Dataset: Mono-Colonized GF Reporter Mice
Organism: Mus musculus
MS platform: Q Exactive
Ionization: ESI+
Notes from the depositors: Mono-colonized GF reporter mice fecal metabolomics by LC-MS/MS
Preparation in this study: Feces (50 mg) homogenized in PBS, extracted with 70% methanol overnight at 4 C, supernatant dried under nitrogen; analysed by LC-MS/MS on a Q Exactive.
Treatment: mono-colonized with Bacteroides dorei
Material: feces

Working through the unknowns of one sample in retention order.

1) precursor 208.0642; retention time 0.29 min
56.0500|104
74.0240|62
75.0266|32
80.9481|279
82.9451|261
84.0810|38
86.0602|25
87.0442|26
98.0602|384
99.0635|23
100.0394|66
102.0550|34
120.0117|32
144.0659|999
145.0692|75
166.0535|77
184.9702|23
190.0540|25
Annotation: Tentatively N-Acetylmethionine sulfoxide, CC(=O)NC(CCS(C)=O)C(=O)O (C7H13NO4S, [M+H]+). Likely class: Carboxylic acids and derivatives.
Structure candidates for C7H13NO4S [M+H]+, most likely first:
  0.64 N-Acetylmethionine sulfoxide, CC(=O)NC(CCS(C)=O)C(=O)O
  0.36 other
Fragment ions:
  56.0500 C3H6N+
  74.0240 C2H4NO2+
  98.0602 C5H8NO+
  100.0394 C4H6NO2+
  144.0659 C6H10NO3+
  166.0535 C5H12NO3S+

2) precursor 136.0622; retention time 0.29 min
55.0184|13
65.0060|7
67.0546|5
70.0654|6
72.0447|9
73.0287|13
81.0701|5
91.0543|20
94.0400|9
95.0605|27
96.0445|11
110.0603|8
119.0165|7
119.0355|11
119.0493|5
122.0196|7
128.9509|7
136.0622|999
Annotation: Ion formula probably C5H6N5+.

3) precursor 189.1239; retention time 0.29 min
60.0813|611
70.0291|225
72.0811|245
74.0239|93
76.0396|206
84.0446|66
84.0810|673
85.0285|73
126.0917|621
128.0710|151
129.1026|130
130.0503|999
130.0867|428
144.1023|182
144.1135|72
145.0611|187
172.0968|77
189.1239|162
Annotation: C8H17N2O3+; most likely C8H16N2O3 as [M+H]+. No structure assigned. Likely class: Carboxylic acids and derivatives.
Structure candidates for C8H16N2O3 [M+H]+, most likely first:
  0.09 N-alpha-acetyllysine, CC(=O)NC(CCCCN)C(=O)O
  0.03 CC(C)NC(=O)CCC(N)C(=O)O
  0.88 other
Fragment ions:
  60.0813 C3H10N+
  70.0291 C3H4NO+
  72.0811 C4H10N+
  74.0239 C2H4NO2+
  76.0396 C2H6NO2+
  84.0446 C4H6NO+
  84.0810 C5H10N+
  85.0285 C4H5O2+
  126.0917 C7H12NO+
  128.0710 C6H10NO2+
  129.1026 C6H13N2O+
  130.0503 C5H8NO3+
  130.0867 C6H12NO2+
  144.1023 C7H14NO2+
  145.0611 C5H9N2O3+
  172.0968 C8H14NO3+
  189.1239 C8H17N2O3+ (precursor)

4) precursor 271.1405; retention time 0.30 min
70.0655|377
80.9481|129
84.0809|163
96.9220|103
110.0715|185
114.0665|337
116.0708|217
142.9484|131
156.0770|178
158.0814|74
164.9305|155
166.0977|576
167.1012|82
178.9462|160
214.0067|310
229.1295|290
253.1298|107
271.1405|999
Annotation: Tentatively CC(=O)NC(CCCNc1nc(O)c(C)[nH]1)C(=O)O (C11H18N4O4, [M+H]+). Likely class: Carboxylic acids and derivatives.
Structure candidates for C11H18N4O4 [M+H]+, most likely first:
  0.55 CC(=O)NC(CCCNc1nc(O)c(C)[nH]1)C(=O)O
  0.45 other
Fragment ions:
  70.0655 C4H8N+
  84.0809 C5H10N+
  110.0715 C5H8N3+
  114.0665 C4H8N3O+
  116.0708 C5H10NO2+
  156.0770 C6H10N3O2+
  158.0814 C7H12NO3+
  166.0977 C8H12N3O+
  229.1295 C9H17N4O3+
  253.1298 C11H17N4O3+
  271.1405 C11H19N4O4+ (precursor)

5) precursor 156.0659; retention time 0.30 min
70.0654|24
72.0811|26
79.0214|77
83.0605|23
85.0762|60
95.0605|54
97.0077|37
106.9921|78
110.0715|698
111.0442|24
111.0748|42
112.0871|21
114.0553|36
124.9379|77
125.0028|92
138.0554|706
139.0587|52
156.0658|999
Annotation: Ion formula probably C7H10NO3+. This spectrum alone may not be enough to confirm it.

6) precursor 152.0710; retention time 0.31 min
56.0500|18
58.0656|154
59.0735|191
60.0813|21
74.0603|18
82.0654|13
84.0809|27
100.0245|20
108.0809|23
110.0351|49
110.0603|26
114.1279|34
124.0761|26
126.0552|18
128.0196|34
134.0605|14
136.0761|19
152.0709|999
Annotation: Ion formula probably C8H10NO2+.

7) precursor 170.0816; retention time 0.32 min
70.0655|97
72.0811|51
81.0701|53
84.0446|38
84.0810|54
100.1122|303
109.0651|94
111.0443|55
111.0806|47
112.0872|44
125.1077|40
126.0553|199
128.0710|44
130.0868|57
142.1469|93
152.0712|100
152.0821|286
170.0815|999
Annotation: Ion formula probably C8H12NO3+.
Fragment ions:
  70.0655 C4H8N+
  72.0811 C4H10N+
  81.0701 C6H9+
  84.0446 C4H6NO+
  84.0810 C5H10N+
  109.0651 C7H9O+
  111.0443 C6H7O2+
  111.0806 C7H11O+
  126.0553 C6H8NO2+
  128.0710 C6H10NO2+
  152.0712 C8H10NO2+
  170.0815 C8H12NO3+ (precursor)

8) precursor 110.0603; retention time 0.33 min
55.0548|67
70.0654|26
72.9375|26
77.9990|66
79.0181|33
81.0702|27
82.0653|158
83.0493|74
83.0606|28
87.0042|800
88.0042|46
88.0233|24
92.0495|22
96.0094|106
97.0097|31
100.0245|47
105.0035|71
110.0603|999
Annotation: Ion formula probably C6H8NO+. This scan alone may not settle the call.

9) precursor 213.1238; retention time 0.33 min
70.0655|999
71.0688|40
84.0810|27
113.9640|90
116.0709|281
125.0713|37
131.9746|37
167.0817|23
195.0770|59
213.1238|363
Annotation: Likely Pro-Pro, O=C(O)C1CCCN1C(=O)C1CCCN1 or a close isomer (C10H16N2O3, [M+H]+). Likely class: Carboxylic acids and derivatives.
Structure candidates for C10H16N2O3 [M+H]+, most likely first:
  0.72 Pro-Pro, O=C(O)C1CCCN1C(=O)C1CCCN1
  0.28 other
Fragment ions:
  70.0655 C4H8N+
  116.0709 C5H10NO2+
  213.1238 C10H17N2O3+ (precursor)

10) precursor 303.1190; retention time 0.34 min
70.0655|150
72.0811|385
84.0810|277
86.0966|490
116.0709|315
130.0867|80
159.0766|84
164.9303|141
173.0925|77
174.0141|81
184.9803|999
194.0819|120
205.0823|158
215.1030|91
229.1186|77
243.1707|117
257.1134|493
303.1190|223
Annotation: C12H19N2O7+; most likely C12H18N2O7 as [M+H]+. No structure assigned.
Fragment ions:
  70.0655 C4H8N+
  72.0811 C4H10N+
  84.0810 C5H10N+
  86.0966 C5H12N+
  116.0709 C5H10NO2+
  130.0867 C6H12NO2+
  159.0766 C6H11N2O3+
  173.0925 C7H13N2O3+
  194.0819 C10H12NO3+
  205.0823 C7H13N2O5+
  215.1030 C9H15N2O4+
  229.1186 C10H17N2O4+
  257.1134 C11H17N2O5+
  303.1190 C12H19N2O7+ (precursor)

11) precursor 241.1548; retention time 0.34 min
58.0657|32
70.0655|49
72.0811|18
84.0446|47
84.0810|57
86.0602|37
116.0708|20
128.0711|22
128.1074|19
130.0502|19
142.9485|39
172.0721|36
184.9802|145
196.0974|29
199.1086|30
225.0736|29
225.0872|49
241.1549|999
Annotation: C12H21N2O3+; most likely C12H20N2O3 as [M+H]+. No structure assigned. This scan alone may not settle the call.
Fragment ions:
  58.0657 C3H8N+
  70.0655 C4H8N+
  72.0811 C4H10N+
  84.0446 C4H6NO+
  84.0810 C5H10N+
  86.0602 C4H8NO+
  116.0708 C5H10NO2+
  128.0711 C6H10NO2+
  128.1074 C7H14NO+
  130.0502 C5H8NO3+
  196.0974 C10H14NO3+
  199.1086 C9H15N2O3+
  241.1549 C12H21N2O3+ (precursor)

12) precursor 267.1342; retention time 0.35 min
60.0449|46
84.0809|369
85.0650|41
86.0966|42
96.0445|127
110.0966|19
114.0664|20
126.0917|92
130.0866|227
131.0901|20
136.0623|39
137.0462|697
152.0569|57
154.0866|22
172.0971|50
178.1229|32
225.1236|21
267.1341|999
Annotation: Ion formula C13H19N2O4+; adduct and structure open. Likely class: Carboxylic acids and derivatives. This scan alone may not settle the call.
Structure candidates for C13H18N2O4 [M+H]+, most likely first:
  0.10 CC(=O)NC(CCCCn1ccc(=O)cc1)C(=O)O (in silico)
  0.03 CC(=O)NC(CCCC[n+]1cccc(O)c1)C(=O)[O-] (in silico)
  0.87 other
Fragment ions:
  60.0449 C2H6NO+
  84.0809 C5H10N+
  85.0650 C5H9O+
  86.0966 C5H12N+
  96.0445 C5H6NO+
  126.0917 C7H12NO+
  130.0866 C6H12NO2+
  172.0971 C8H14NO3+
  178.1229 C11H16NO+
  267.1341 C13H19N2O4+ (precursor)

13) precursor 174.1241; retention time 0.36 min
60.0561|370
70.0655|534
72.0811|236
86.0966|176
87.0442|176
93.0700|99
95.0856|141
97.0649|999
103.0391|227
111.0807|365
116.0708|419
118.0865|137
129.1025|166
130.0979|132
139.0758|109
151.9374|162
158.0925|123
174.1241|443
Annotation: C7H16N3O2+; most likely C7H15N3O2 as [M+H]+. No structure assigned.
Fragment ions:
  70.0655 C4H8N+
  72.0811 C4H10N+
  86.0966 C5H12N+
  87.0442 C4H7O2+
  97.0649 C6H9O+
  116.0708 C5H10NO2+
  118.0865 C5H12NO2+
  129.1025 C6H13N2O+
  130.0979 C5H12N3O+
  158.0925 C6H12N3O2+
  174.1241 C7H16N3O2+ (precursor)

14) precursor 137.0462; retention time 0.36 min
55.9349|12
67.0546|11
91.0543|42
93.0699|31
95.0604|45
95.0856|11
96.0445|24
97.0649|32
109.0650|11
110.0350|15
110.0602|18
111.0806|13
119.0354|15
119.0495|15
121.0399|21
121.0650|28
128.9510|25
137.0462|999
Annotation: Ion formula probably C5H5N4O+.

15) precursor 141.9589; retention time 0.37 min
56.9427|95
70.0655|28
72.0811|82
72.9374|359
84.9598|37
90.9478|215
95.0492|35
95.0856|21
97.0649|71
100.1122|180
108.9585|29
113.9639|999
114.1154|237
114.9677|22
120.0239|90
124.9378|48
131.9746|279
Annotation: Reads as inorganic or metal-containing ion.

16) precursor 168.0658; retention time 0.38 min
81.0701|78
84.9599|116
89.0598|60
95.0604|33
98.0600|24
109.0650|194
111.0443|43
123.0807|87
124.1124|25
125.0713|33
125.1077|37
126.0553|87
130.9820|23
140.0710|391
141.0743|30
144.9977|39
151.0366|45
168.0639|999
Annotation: Ranked ion formulas (unconfirmed): C8H10NO3+ 0.90. If right, neutral C8H9NO3, [M+H]+. Under C8H10NO3+: fragments: 140.0710 C7H10NO2+, 126.0553 C6H8NO2+, 111.0443 C6H7O2+, 109.0650 C7H9O+, 98.0600 C5H8NO+, 81.0701 C6H9+. Precursor loses CO to 140.0710, C2H2O to 126.0553.

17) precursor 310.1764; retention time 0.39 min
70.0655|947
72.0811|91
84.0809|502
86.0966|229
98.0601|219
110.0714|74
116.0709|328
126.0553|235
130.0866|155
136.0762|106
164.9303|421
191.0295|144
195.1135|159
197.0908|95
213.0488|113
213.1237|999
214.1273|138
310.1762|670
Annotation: Likely Pro-Pro-Pro, O=C(O)C1CCCN1C(=O)C1CCCN1C(=O)C1CCCN1 or a close isomer (C15H23N3O4, [M+H]+). Likely class: Polypeptides.
Structure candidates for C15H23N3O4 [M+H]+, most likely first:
  0.73 Pro-Pro-Pro, O=C(O)C1CCCN1C(=O)C1CCCN1C(=O)C1CCCN1
  0.27 other
Fragment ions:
  70.0655 C4H8N+
  72.0811 C4H10N+
  84.0809 C5H10N+
  86.0966 C5H12N+
  98.0601 C5H8NO+
  110.0714 C5H8N3+
  116.0709 C5H10NO2+
  126.0553 C6H8NO2+
  130.0866 C6H12NO2+
  136.0762 C8H10NO+
  195.1135 C10H15N2O2+
  213.1237 C10H17N2O3+
  310.1762 C15H24N3O4+ (precursor)

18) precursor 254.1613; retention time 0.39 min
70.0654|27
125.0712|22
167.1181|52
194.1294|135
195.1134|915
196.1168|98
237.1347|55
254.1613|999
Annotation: Tentatively Verpacamide A, NC(N)=NCCCC1NC(=O)C2CCCN2C1=O or a related isomer (C11H19N5O2, [M+H]+). Likely class: Carboxylic acids and derivatives.
Structure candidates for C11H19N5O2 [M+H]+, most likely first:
  0.60 Verpacamide A, NC(N)=NCCCC1NC(=O)C2CCCN2C1=O
  0.40 other
Fragment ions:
  167.1181 C9H15N2O+
  194.1294 C10H16N3O+
  195.1134 C10H15N2O2+
  237.1347 C11H17N4O2+
  254.1613 C11H20N5O2+ (precursor)

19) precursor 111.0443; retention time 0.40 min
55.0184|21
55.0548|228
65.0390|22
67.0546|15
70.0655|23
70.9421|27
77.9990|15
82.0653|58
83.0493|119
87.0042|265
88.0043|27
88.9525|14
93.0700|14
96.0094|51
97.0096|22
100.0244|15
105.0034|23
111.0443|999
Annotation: C6H7O2+; most likely C6H6O2 as [M+H]+. No structure assigned.

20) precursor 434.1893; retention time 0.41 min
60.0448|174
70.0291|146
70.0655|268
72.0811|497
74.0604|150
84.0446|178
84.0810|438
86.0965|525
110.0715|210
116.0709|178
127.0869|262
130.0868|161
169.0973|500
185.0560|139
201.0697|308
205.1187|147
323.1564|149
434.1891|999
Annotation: C17H32N5O4S2+; most likely C17H31N5O4S2 as [M+H]+. No structure assigned. This scan alone may not settle the call.
Fragment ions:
  60.0448 C2H6NO+
  70.0291 C3H4NO+
  70.0655 C4H8N+
  72.0811 C4H10N+
  74.0604 C3H8NO+
  84.0446 C4H6NO+
  84.0810 C5H10N+
  86.0965 C5H12N+
  110.0715 C5H8N3+
  116.0709 C5H10NO2+
  127.0869 C6H11N2O+
  130.0868 C6H12NO2+
  169.0973 C8H13N2O2+
  185.0560 C7H9N2O4+
  205.1187 C8H17N2O4+
  323.1564 C12H27N4O2S2+
  434.1891 C17H32N5O4S2+ (precursor)

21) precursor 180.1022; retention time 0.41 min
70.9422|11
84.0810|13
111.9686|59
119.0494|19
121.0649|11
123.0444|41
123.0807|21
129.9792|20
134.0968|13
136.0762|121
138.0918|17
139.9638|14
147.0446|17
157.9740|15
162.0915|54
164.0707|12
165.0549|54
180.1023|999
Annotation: C10H14NO2+; most likely C10H13NO2 as [M+H]+. No structure assigned.
Structure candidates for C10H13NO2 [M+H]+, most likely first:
  0.06 fusaric acid, CCCCc1ccc(C(=O)O)nc1
  0.05 CC(O)=C1CC(=O)C2=C1CCCN2
  0.89 other
Fragment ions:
  84.0810 C5H10N+
  119.0494 C8H7O+
  121.0649 C8H9O+
  123.0444 C7H7O2+
  134.0968 C9H12N+
  136.0762 C8H10NO+
  138.0918 C8H12NO+
  162.0915 C10H12NO+
  164.0707 C9H10NO2+
  180.1023 C10H14NO2+ (precursor)

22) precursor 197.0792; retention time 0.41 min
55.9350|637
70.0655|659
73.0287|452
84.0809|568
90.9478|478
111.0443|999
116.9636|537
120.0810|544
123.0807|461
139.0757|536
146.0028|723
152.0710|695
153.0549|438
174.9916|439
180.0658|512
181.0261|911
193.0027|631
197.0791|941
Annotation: Small ions: 153.0549 C8H9O3+, 152.0710 C8H10NO2+, 120.0810 C8H10N+, 111.0443 C6H7O2+, 73.0287 C3H5O2+. Possible markers: 120.0810 (phenylalanine immonium).

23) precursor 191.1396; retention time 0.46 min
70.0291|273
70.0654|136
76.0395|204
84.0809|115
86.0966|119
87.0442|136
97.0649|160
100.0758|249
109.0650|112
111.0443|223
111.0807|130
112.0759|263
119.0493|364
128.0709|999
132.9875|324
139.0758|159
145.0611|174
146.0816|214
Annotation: C8H19N2O3+; most likely C8H15NO3 as [M+NH4]+. No structure assigned.
Fragment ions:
  70.0291 C3H4NO+
  70.0654 C4H8N+
  76.0395 C2H6NO2+
  84.0809 C5H10N+
  86.0966 C5H12N+
  87.0442 C4H7O2+
  97.0649 C6H9O+
  100.0758 C5H10NO+
  109.0650 C7H9O+
  111.0807 C7H11O+
  112.0759 C6H10NO+
  128.0709 C6H10NO2+
  146.0816 C6H12NO3+

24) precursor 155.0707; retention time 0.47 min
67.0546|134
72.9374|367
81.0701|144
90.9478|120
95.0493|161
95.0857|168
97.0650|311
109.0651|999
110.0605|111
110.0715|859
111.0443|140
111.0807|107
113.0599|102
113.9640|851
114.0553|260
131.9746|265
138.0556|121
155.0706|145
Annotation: Ion formula probably C8H11O3+.

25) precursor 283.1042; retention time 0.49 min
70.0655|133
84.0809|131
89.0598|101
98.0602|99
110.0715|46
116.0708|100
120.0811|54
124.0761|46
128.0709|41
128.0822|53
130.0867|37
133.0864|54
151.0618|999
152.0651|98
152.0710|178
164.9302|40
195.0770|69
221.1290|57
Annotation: C11H15N4O5+; most likely C11H14N4O5 as [M+H]+. No structure assigned.
Fragment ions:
  70.0655 C4H8N+
  84.0809 C5H10N+
  89.0598 C4H9O2+
  98.0602 C5H8NO+
  110.0715 C5H8N3+
  116.0708 C5H10NO2+
  120.0811 C8H10N+
  124.0761 C7H10NO+
  128.0709 C6H10NO2+
  128.0822 C5H10N3O+
  151.0618 C6H7N4O+
  152.0710 C8H10NO2+
  195.0770 C9H11N2O3+
